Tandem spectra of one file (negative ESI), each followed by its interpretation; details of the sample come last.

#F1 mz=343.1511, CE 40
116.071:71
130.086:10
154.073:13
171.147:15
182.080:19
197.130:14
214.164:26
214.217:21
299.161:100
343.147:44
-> Tentative composition C15H23N2O7-. Observed at 4.9 min.

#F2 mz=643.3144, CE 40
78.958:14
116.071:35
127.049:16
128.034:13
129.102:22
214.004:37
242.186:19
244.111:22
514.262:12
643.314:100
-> Small ions: 128.034 C5H6NO3-, 116.071 C5H10NO2-. Observed at 4.9 min.

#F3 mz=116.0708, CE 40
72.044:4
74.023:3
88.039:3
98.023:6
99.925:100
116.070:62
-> C5H10NO2-; most likely C5H11NO2 as [M-H]-. No structure assigned. The spectrum may be mixed. Observed at 4.9 min.

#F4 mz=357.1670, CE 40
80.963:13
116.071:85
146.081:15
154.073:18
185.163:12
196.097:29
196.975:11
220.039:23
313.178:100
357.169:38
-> Small ions: 146.081 C6H12NO3-, 116.071 C5H10NO2-. Observed at 4.9 min.

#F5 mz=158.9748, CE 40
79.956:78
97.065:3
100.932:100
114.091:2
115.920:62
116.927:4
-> Likely inorganic or metal-containing ion. Confidence 0.80. Observed at 4.9 min.

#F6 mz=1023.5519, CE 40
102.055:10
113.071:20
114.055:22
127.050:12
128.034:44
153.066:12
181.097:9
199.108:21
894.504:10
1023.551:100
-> Mass differences fit C5H7NO3 to 894.504. Small ions: 128.034 C5H6NO3-, 114.055 C5H8NO2-, 113.071 C5H9N2O-, 102.055 C4H8NO2-. Observed at 4.9 min.

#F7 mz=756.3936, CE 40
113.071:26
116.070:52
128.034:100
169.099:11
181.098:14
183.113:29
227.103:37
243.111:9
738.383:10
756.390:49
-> C37H54N7O10-; most likely C37H55N7O10 as [M-H]-. No structure assigned. Confidence 0.87. Observed at 4.9 min.
Assigned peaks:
  756.390 precursor
  738.383 C37H52N7O9- loss of H2O
  243.111 C14H15N2O2-
  183.113 C9H15N2O2-
  181.098 C9H13N2O2-
  128.034 C5H6NO3-
  116.070 C5H10NO2-
  113.071 C5H9N2O-

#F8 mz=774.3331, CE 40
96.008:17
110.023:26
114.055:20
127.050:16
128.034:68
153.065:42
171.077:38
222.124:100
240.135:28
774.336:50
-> Small ions: 128.034 C5H6NO3-, 114.055 C5H8NO2-. Observed at 4.9 min.

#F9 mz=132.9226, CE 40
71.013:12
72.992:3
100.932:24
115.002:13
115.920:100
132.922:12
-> Unknown. Observed at 4.9 min.

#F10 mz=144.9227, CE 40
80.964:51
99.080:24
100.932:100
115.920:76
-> Likely inorganic or metal-containing ion. Confidence 0.80. Observed at 4.9 min.

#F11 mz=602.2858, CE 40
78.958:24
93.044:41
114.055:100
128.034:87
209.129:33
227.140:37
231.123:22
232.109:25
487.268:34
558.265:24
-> Small ions: 128.034 C5H6NO3-, 114.055 C5H8NO2-. The spectrum may be mixed. Observed at 4.9 min.

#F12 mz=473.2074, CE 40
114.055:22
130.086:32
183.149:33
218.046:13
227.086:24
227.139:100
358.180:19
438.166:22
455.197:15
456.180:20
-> Likely magnesium adduct ion: MgC18H33N4O9-. Confidence 0.51. Observed at 4.9 min.

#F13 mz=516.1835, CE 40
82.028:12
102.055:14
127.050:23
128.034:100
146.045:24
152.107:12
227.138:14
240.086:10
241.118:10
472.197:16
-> Small ions: 128.034 C5H6NO3-, 102.055 C4H8NO2-. Observed at 4.9 min.

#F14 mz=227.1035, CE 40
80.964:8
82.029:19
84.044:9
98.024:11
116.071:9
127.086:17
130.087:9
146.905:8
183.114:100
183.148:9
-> Ranked ion formulas (unconfirmed): C10H15N2O4-, score 0.54. If right, neutral C10H16N2O4, [M-H]-. Under C10H15N2O4-: assigned ions: 183.114 C9H15N2O2-, 130.087 C6H12NO2-, 127.086 C6H11N2O-, 116.071 C5H10NO2-, 98.024 C4H4NO2-, 84.044 C4H6NO-, 82.029 C4H4NO-. Mass differences fit CO2 to 183.114. Observed at 4.9 min.

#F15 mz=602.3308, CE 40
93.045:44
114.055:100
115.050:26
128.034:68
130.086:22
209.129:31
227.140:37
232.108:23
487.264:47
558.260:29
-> Small ions: 128.034 C5H6NO3-, 115.050 C4H7N2O2-, 114.055 C5H8NO2-. Observed at 4.9 min.

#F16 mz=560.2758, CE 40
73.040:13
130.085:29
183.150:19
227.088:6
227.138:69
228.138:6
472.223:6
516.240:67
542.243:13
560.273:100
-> Tentative composition C24H42N5O8S-. Confidence 0.73. Observed at 4.9 min.
Assigned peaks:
  560.273 precursor
  472.223 C20H34N5O6S- loss of C4H8O2
  227.138 C11H19N2O3-
  183.150 C10H19N2O-
  130.085 C6H12NO2-
  73.040 C2H5N2O-

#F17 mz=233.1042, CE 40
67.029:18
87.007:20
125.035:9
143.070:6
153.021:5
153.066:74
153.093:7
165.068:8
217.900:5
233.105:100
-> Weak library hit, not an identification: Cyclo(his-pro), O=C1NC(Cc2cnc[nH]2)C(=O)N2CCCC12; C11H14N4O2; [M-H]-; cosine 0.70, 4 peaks. Ranked ion formulas (unconfirmed): C11H13N4O2-, score 0.84. Under C11H13N4O2-: fragment formulas: 153.066 C7H9N2O2-, 125.035 C5H5N2O2-, 67.029 C3H3N2-. Observed at 4.9 min.

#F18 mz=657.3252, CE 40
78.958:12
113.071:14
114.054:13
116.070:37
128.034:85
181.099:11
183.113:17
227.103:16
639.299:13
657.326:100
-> Small ions: 128.034 C5H6NO3-, 116.070 C5H10NO2-. Observed at 4.9 min.

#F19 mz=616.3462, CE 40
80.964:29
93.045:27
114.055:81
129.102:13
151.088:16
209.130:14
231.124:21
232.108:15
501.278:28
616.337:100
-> No confident match or formula. Observed at 4.9 min.

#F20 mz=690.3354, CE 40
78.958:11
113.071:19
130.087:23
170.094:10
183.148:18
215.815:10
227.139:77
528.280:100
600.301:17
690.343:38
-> C33H48N5O11-; most likely C33H49N5O11 as [M-H]-. No structure assigned. Confidence 0.82. Observed at 4.9 min.
Ranked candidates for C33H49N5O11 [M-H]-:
  CC(C)CC(NC(=O)C1CCCN1C(=O)C(Cc1ccccc1)NC(=O)C1CCCN1C(=O)CNCC(=O)C(O)C(O)C(O)CO)C(=O)O (in silico) 9%
  CCC(C)C(NC(=O)C1CCCN1C(=O)C(Cc1ccccc1)NC(=O)C1CCCN1C(=O)CNCC(=O)C(O)C(O)C(O)CO)C(=O)O (in silico) 5%
  something else 86%
Assigned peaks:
  600.301 C30H42N5O8- loss of C3H6O3
  528.280 C27H38N5O6- loss of C6H10O5
  227.139 C11H19N2O3-
  183.148 C10H19N2O-
  130.087 C6H12NO2-
  113.071 C5H9N2O-

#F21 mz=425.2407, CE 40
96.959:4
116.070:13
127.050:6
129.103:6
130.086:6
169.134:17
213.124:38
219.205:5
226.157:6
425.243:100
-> Ranked ion formulas (unconfirmed): C20H33N4O6-, score 0.33. Small ions: 129.103 C6H13N2O-, 116.070 C5H10NO2-. Observed at 4.9 min.

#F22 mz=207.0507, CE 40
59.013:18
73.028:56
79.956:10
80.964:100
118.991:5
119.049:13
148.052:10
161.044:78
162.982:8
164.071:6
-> Ion formula C7H11O7-; adduct and structure open. Confidence 0.99. Observed at 4.8 min.
Assigned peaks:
  161.044 C6H9O5- loss of CH2O2
  73.028 C3H5O2- loss of C4H6O5
  59.013 C2H3O2- loss of C5H8O5

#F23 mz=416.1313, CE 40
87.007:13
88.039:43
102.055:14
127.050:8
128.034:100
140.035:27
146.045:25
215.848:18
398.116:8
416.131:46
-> C16H22N3O10-; most likely C16H23N3O10 as [M-H]-. No structure assigned. Confidence 0.82. Observed at 4.9 min.
Assigned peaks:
  416.131 precursor
  398.116 C16H20N3O9- loss of H2O
  146.045 C5H8NO4-
  140.035 C6H6NO3-
  128.034 C5H6NO3-
  127.050 C5H7N2O2-
  102.055 C4H8NO2-
  88.039 C3H6NO2-
  87.007 C3H3O3-

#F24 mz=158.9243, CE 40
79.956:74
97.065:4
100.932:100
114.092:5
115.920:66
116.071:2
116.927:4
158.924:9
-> Likely inorganic or metal-containing ion. Confidence 0.80. The spectrum may be mixed. Observed at 4.9 min.

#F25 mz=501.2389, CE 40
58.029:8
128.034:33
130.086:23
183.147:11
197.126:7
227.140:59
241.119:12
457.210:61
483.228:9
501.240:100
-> Mass differences fit H2O to 483.228. Small ions: 128.034 C5H6NO3-, 58.029 C2H4NO-. Observed at 4.9 min.

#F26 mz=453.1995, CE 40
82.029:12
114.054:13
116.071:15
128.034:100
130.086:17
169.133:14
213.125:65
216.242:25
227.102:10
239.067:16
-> Likely magnesium adduct ion: MgC18H36NO8Cl-. Confidence 0.52. Observed at 4.9 min.

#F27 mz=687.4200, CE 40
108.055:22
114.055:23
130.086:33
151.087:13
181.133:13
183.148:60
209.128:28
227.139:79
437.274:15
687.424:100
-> Small ions: 114.055 C5H8NO2-. Observed at 4.9 min.

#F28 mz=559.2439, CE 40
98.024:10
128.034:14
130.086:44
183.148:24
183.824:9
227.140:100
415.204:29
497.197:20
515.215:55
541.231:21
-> Ranked ion formulas (unconfirmed): C20H39N4O14-, score 0.25. Mass differences fit H2O to 541.231. Small ions: 98.024 C4H4NO2-. Observed at 4.9 min.

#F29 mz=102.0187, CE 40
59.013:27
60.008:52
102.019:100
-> Tentative composition C3H4NO3-. Confidence 0.83. Observed at 4.9 min.
Assigned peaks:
  102.019 precursor
  60.008 CH2NO2- loss of C2H2O
  59.013 C2H3O2- loss of HNCO

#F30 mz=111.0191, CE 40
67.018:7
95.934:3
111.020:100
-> Ion formula C4H3N2O2-; adduct and structure open. This scan alone may not settle the call. Observed at 4.9 min.

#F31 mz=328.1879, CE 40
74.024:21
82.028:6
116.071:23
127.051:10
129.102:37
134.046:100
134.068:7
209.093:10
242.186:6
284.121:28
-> Small ions: 116.071 C5H10NO2-, 74.024 C2H4NO2-. The spectrum may be mixed. Observed at 4.9 min.

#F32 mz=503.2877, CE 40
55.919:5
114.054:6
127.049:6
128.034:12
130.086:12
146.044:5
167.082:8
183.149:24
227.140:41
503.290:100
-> Ranked ion formulas (unconfirmed): C26H39N4O6-, score 0.14. Small ions: 128.034 C5H6NO3-. Observed at 4.9 min.

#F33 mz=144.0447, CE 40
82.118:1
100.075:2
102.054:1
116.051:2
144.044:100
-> Tentative composition C9H6NO-. The spectrum may be mixed. Observed at 4.9 min.

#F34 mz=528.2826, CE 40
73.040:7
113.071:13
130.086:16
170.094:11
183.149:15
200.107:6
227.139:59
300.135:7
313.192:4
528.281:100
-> [M-H]- of C27H39N5O6; a weak lead is CCC(C)C(NC(=O)C1CCCN1C(=O)C(Cc1ccccc1)NC(=O)C1CCCN1C(=O)CN)C(=O)O or something close to it. Likely class: Polypeptides. Confidence 0.52. Observed at 4.9 min.
Ranked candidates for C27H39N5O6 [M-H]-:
  CC(C)CC(NC(=O)C1CCCN1C(=O)C(Cc1ccccc1)NC(=O)C1CCCN1C(=O)CN)C(=O)O 16%
  CCC(C)C(NC(=O)C1CCCN1C(=O)C(Cc1ccccc1)NC(=O)C1CCCN1C(=O)CN)C(=O)O 8%
  something else 76%
Assigned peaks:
  528.281 precursor
  227.139 C11H19N2O3-
  200.107 C13H14NO-
  183.149 C10H19N2O-
  130.086 C6H12NO2-
  113.071 C5H9N2O-
  73.040 C2H5N2O-
